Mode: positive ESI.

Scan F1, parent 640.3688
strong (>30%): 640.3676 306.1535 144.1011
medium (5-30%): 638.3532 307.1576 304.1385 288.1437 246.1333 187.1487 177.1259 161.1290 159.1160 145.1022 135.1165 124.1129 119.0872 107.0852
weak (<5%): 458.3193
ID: Best ion formula, uncertain: C33H54NO11+. Estimated probability 0.55. Retention 199 s.
Fragment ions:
- 107.0852 C8H11+
- 124.1129 C8H14N+
- 135.1165 C10H15+
- 144.1011 C7H14NO2+
- 159.1160 C12H15+
- 177.1259 C12H17O+
- 187.1487 C14H19+
- 246.1333 C11H20NO5+
- 288.1437 C13H22NO6+
- 304.1385 C13H22NO7+
- 306.1535 C13H24NO7+
- 640.3676 C33H54NO11+ (precursor)
Ranked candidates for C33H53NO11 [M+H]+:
- CC(O)(CC(=O)OCC1=CC(O)C2(C)CCC(C(C)(C)O)C2CC2OC2(C)C(=O)CC1)CC(=O)OC(CC(=O)[O-])C[N+](C)(C)C (in silico) 17%
- none of these 83%

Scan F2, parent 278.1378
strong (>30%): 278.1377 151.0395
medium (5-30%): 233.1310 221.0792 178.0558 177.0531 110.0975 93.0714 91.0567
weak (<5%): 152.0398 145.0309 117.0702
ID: Likely Convolidine, COc1cc(C(=O)OC2CC3CCC(C2)N3)ccc1O or a close isomer (C15H19NO4, [M+H]+). Estimated probability 0.78. Retention 134 s.
Fragment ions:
- 110.0975 C7H12N+
- 117.0702 C9H9+
- 151.0395 C8H7O3+
- 177.0531 C10H9O3+
- 221.0792 C12H13O4+ (C3H7N lost)
- 278.1377 C15H20NO4+ (precursor)
Ranked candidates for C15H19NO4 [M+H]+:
- Convolidine, COc1cc(C(=O)OC2CC3CCC(C2)N3)ccc1O 48%
- none of these 52%

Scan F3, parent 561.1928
strong (>30%): 561.1927
medium (5-30%): 462.2481 427.1018 409.0892 391.0783 351.1198 203.0515 202.0594
weak (<5%): 381.1273 325.0721 307.0596 247.1156 185.0447 161.0573 129.1021
ID: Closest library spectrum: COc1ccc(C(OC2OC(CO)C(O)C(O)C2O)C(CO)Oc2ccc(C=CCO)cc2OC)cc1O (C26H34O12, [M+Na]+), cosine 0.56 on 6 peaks; too weak to name it. No confident formula. Precursor loses C6H12O6 to 381.1273. Retention 153 s.

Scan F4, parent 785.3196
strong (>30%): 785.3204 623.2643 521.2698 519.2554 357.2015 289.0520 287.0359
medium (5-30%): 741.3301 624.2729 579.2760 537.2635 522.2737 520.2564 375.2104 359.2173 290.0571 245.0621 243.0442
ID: Ion C35H54NaO18+, likely [M+Na]+ of C35H54O18; structure open. Likely class: Prenol lipids. Estimated probability 0.88. Retention 196 s.
Fragment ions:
- 245.0621 C8H14NaO7+
- 289.0520 C9H14NaO9+
- 357.2015 C20H30NaO4+
- 359.2173 C20H32NaO4+
- 537.2635 C26H42NaO10+
- 623.2643 C29H44NaO13+
- 741.3301 C34H54NaO16+ (CO2 lost)
- 785.3204 C35H54NaO18+ (precursor)

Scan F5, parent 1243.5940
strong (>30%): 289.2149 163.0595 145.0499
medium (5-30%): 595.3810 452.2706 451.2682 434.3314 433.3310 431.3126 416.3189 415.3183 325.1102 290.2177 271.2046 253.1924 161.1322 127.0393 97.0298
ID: [M+H]+ of C57H94O29; a weak lead is CC1CCC2(OC1)OC1CC3C4CCC5CC(OC6OC(CO)C(O)C(OC7OC(CO)C(OC8OC(CO)C(O)C(OC9OC(CO)C(O)C(O)C9O)C8OC8OC(CO)C(O)C(O)C8O)C(O)C7O)C6O)C(O)CC5(C)C4CCC3(C)C1C2C or something close to it. Likely class: Steroids and steroid derivatives. Estimated probability 0.52. Retention 192 s.
Fragment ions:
- 127.0393 C6H7O3+
- 145.0499 C6H9O4+
- 163.0595 C6H11O5+
- 271.2046 C19H27O+
- 289.2149 C19H29O2+
- 325.1102 C12H21O10+
- 415.3183 C27H43O3+
- 431.3126 C27H43O4+
- 433.3310 C27H45O4+
- 451.2682 C25H39O7+

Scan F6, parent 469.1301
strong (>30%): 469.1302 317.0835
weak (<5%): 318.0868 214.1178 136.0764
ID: The ion is C19H26NaO12+. This scan alone may not settle the call. Estimated probability 0.93. Retention 144 s.
Fragment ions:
- 317.0835 C11H18NaO9+
- 469.1302 C19H26NaO12+ (precursor)
Ranked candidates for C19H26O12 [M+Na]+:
- Gaultherin, COC(=O)c1ccccc1OC1OC(COC2OCC(O)C(O)C2O)C(O)C(O)C1O 21%
- Bungeiside D, CC(=O)c1ccc(OC2OC(COC3OCC(O)C(O)C3O)C(O)C(O)C2O)cc1O 13%
- Cinnacasolide A, COC(=O)c1cccc(OC2OC(COC3OCC(O)(CO)C3O)C(O)C(O)C2O)c1 7%
- COc1ccc(C=O)c(OC2OC(COC3OCC(O)C(O)C3O)C(O)C(O)C2O)c1 6%
- none of these 53%

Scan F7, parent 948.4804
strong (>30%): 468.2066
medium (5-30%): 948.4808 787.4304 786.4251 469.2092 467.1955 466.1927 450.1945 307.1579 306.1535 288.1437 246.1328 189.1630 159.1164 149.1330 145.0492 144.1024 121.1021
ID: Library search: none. No confident formula. Precursor loses C6H10O5 to 786.4251. Low-mass fragments fit 159.1164 C12H15+, 149.1330 C11H17+, 121.1021 C9H13+. Retention 203 s.

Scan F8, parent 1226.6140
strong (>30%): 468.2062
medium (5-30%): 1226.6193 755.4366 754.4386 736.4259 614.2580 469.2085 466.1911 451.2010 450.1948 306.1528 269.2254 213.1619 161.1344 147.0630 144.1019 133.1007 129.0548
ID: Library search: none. No confident formula. Retention 196 s.

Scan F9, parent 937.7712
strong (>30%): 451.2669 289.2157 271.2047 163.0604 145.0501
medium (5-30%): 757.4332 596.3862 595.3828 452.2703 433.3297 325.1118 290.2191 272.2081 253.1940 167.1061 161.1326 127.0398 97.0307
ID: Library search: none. No confident formula. Retention 188 s.

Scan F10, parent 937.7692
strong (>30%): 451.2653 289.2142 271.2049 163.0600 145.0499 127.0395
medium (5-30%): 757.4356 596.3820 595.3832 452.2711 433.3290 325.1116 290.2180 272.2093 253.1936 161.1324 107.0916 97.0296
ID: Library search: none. No confident formula. Low-mass fragments fit 97.0296 C5H5O2+. Retention 192 s.

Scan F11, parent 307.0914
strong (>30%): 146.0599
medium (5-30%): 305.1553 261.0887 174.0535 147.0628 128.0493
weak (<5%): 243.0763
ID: Likely 2-oxindole-3-acetyl-aspartic acid, O=C(O)CC(NC(=O)CC1C(=O)Nc2ccccc21)C(=O)O (C14H14N2O6, [M+H]+). Estimated probability 0.73. Retention 108 s.
Fragment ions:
- 128.0493 C9H6N+
- 146.0599 C9H8NO+ (*CC1C(=O)Nc2ccccc21)
- 174.0535 C10H8NO2+ (*C(=O)CC1C(=O)Nc2ccccc21)
- 261.0887 C13H13N2O4+ (CH2O2 lost)
Ranked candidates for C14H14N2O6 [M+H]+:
- 2-oxindole-3-acetyl-aspartic acid, O=C(O)CC(NC(=O)CC1C(=O)Nc2ccccc21)C(=O)O 73%
- none of these 27%

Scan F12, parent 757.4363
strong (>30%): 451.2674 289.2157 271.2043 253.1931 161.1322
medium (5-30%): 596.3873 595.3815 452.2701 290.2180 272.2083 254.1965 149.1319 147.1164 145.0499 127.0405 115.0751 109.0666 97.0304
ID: [M+H]+ of C39H64O14; a weak lead is CC1CCC2(OC1)OC1CC3C4CC(OC5OC(CO)C(OC6OC(CO)C(O)C(O)C6O)C(O)C5O)C5CC(O)CCC5(C)C4CCC3(C)C1C2C or something close to it. Likely class: Steroids and steroid derivatives. Estimated probability 0.51. Retention 191 s.
Fragment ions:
- 115.0751 C6H11O2+
- 145.0499 C6H9O4+
- 149.1319 C11H17+
- 253.1931 C19H25+
- 271.2043 C19H27O+
- 289.2157 C19H29O2+
- 451.2674 C25H39O7+
- 595.3815 C33H55O9+

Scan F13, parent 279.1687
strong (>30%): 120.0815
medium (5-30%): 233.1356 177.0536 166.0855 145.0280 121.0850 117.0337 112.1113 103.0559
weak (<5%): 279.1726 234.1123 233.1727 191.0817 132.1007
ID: [M+H]+ of C15H22N2O3; a weak lead is 2-[[(2S)-2-amino-3-phenylpropanoyl]amino]hexanoic acid, CCCCC(NC(=O)C(N)Cc1ccccc1)C(=O)O or something close to it. Estimated probability 0.52. Retention 152 s.
Fragment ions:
- 112.1113 C7H14N+
- 117.0337 C8H5O+
- 120.0815 C8H10N+
- 132.1007 C6H14NO2+
- 145.0280 C9H5O2+
- 166.0855 C9H12NO2+
- 177.0536 C10H9O3+
- 191.0817 C10H11N2O2+ (C5H12O lost)
- 234.1123 C13H16NO3+ (C2H7N lost)
- 279.1726 C15H23N2O3+ (precursor)

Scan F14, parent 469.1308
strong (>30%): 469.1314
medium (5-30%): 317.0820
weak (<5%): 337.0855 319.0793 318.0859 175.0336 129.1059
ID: Likely Gaultherin, COC(=O)c1ccccc1OC1OC(COC2OCC(O)C(O)C2O)C(O)C(O)C1O or a close isomer (C19H26O12, [M+Na]+). Likely class: Organooxygen compounds. Estimated probability 0.88. Retention 145 s.
Fragment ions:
- 317.0820 C11H18NaO9+
- 469.1314 C19H26NaO12+ (precursor)
Ranked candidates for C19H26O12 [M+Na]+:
- Gaultherin, COC(=O)c1ccccc1OC1OC(COC2OCC(O)C(O)C2O)C(O)C(O)C1O 40%
- none of these 60%

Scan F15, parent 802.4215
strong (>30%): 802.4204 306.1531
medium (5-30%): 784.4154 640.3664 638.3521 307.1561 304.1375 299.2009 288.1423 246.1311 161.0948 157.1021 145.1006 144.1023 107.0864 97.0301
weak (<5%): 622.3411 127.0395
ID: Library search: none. No confident formula. Precursor loses C6H10O5 to 640.3664. Low-mass fragments fit 157.1021 C12H13+, 107.0864 C8H11+. Retention 185 s.

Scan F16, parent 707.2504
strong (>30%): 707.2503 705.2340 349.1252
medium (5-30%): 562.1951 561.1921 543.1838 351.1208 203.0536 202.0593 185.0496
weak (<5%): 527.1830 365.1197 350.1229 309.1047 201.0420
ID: Ion C32H44NaO16+, likely [M+Na]+ of C32H44O16; structure open. Estimated probability 0.93. Retention 151 s.
Fragment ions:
- 543.1838 C26H32NaO11+
- 561.1921 C26H34NaO12+
- 707.2503 C32H44NaO16+ (precursor)

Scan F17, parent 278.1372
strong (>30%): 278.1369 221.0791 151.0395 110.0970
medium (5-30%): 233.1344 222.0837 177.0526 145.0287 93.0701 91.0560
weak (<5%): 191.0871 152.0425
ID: Likely Convolidine, COc1cc(C(=O)OC2CC3CCC(C2)N3)ccc1O or a close isomer (C15H19NO4, [M+H]+). Estimated probability 0.78. Retention 136 s.
Fragment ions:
- 93.0701 C7H9+
- 110.0970 C7H12N+
- 145.0287 C9H5O2+
- 151.0395 C8H7O3+
- 221.0791 C12H13O4+ (C3H7N lost)
- 278.1369 C15H20NO4+ (precursor)
Ranked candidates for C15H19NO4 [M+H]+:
- Convolidine, COc1cc(C(=O)OC2CC3CCC(C2)N3)ccc1O 48%
- none of these 52%

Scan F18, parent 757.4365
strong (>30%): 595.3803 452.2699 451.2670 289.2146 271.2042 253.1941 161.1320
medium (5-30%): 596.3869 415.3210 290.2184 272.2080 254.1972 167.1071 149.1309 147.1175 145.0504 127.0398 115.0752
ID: [M+H]+ of C39H64O14; a weak lead is CC1CCC2(OC1)OC1CC3C4CC(OC5OC(CO)C(OC6OC(CO)C(O)C(O)C6O)C(O)C5O)C5CC(O)CCC5(C)C4CCC3(C)C1C2C or something close to it. Estimated probability 0.51. Retention 188 s.
Fragment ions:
- 115.0752 C6H11O2+
- 127.0398 C6H7O3+
- 145.0504 C6H9O4+
- 167.1071 C10H15O2+
- 253.1941 C19H25+
- 271.2042 C19H27O+
- 289.2146 C19H29O2+
- 415.3210 C27H43O3+
- 451.2670 C25H39O7+
- 595.3803 C33H55O9+

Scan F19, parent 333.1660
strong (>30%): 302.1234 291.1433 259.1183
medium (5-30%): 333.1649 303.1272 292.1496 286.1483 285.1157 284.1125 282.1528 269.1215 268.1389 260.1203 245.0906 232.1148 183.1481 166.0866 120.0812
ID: Best ion formula, uncertain: C15H21N6O3+. Estimated probability 0.71. Retention 160 s.
Fragment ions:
- 120.0812 C8H10N+
- 166.0866 C9H12NO2+
- 259.1183 C13H15N4O2+ (C2H6N2O lost)
- 268.1389 C11H18N5O3+ (C4H3N lost)
- 284.1125 C14H14N5O2+ (CH7NO lost)
- 291.1433 C14H19N4O3+ (CH2N2 lost)
- 302.1234 C14H16N5O3+ (CH5N lost)
- 333.1649 C15H21N6O3+ (precursor)

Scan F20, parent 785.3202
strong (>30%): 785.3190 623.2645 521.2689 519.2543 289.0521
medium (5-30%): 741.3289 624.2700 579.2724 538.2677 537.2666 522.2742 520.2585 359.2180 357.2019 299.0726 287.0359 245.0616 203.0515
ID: Ion C35H54NaO18+, likely [M+Na]+ of C35H54O18; structure open. Estimated probability 0.89. Retention 197 s.
Fragment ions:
- 203.0515 C6H12NaO6+
- 289.0521 C9H14NaO9+
- 357.2019 C20H30NaO4+
- 359.2180 C20H32NaO4+
- 521.2689 C26H42NaO9+
- 579.2724 C28H44NaO11+
- 623.2645 C29H44NaO13+
- 741.3289 C34H54NaO16+ (CO2 lost)

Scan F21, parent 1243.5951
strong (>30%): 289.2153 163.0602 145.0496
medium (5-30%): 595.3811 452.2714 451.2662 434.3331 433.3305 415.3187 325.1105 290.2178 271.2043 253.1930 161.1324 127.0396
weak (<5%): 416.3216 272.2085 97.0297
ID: [M+H]+ of C57H94O29; a weak lead is CC1CCC2(OC1)OC1CC3C4CCC5CC(OC6OC(CO)C(O)C(OC7OC(CO)C(OC8OC(CO)C(O)C(OC9OC(CO)C(O)C(O)C9O)C8OC8OC(CO)C(O)C(O)C8O)C(O)C7O)C6O)C(O)CC5(C)C4CCC3(C)C1C2C or something close to it. Estimated probability 0.52. Retention 191 s.
Fragment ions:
- 127.0396 C6H7O3+
- 145.0496 C6H9O4+
- 163.0602 C6H11O5+
- 253.1930 C19H25+
- 271.2043 C19H27O+
- 289.2153 C19H29O2+
- 325.1105 C12H21O10+
- 415.3187 C27H43O3+
- 433.3305 C27H45O4+

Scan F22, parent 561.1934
strong (>30%): 561.1931
medium (5-30%): 351.1186 203.0532 202.0598 201.0344 185.0451 151.0408
weak (<5%): 409.0992 399.1393 391.0863 381.1156 365.1156 337.0836 295.0847 234.1128 163.0385 129.1033 110.0740
ID: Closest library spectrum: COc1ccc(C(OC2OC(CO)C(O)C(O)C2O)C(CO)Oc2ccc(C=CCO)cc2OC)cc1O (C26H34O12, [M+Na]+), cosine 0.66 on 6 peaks; too weak to name it. No confident formula. Precursor loses C6H10O5 to 399.1393. Low-mass fragments fit 129.1033 C6H13N2O+. Retention 154 s.

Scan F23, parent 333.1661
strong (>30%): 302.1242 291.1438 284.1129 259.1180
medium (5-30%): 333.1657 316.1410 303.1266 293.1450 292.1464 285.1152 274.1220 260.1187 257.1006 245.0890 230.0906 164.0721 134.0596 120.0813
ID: Ion C15H21N6O3+, likely [M+H]+ of C15H20N6O3; structure open. Estimated probability 0.70. Retention 163 s.
Fragment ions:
- 120.0813 C8H10N+
- 134.0596 C8H8NO+
- 259.1180 C13H15N4O2+ (C2H6N2O lost)
- 284.1129 C14H14N5O2+ (CH7NO lost)
- 291.1438 C14H19N4O3+ (CH2N2 lost)
- 302.1242 C14H16N5O3+ (CH5N lost)
- 316.1410 C15H18N5O3+ (NH3 lost)
- 333.1657 C15H21N6O3+ (precursor)

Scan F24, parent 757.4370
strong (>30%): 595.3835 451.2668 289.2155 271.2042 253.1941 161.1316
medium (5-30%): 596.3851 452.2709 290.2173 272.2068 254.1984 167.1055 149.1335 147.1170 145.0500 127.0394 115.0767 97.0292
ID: [M+H]+ of C39H64O14; a weak lead is CC1CCC2(OC1)OC1CC3C4CC(OC5OC(CO)C(OC6OC(CO)C(O)C(O)C6O)C(O)C5O)C5CC(O)CCC5(C)C4CCC3(C)C1C2C or something close to it. Estimated probability 0.51. Retention 190 s.
Fragment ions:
- 97.0292 C5H5O2+
- 127.0394 C6H7O3+
- 145.0500 C6H9O4+
- 149.1335 C11H17+
- 167.1055 C10H15O2+
- 253.1941 C19H25+
- 271.2042 C19H27O+
- 289.2155 C19H29O2+
- 451.2668 C25H39O7+
- 595.3835 C33H55O9+

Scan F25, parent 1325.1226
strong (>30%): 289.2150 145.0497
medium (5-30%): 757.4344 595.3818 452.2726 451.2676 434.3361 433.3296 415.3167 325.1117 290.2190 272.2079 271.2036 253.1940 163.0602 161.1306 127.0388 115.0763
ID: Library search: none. No confident formula. Low-mass fragments fit 115.0763 C6H11O2+. Retention 192 s.

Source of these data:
Source: Capsicum annuum
Acquired on: maXis
Study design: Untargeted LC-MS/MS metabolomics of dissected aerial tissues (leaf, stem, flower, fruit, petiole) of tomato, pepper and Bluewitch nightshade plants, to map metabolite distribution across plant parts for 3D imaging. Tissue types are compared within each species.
Material: fruit
Method: maXis QTOF, C18, positive mode
Title: 3D Nightshade MaXis
Keywords: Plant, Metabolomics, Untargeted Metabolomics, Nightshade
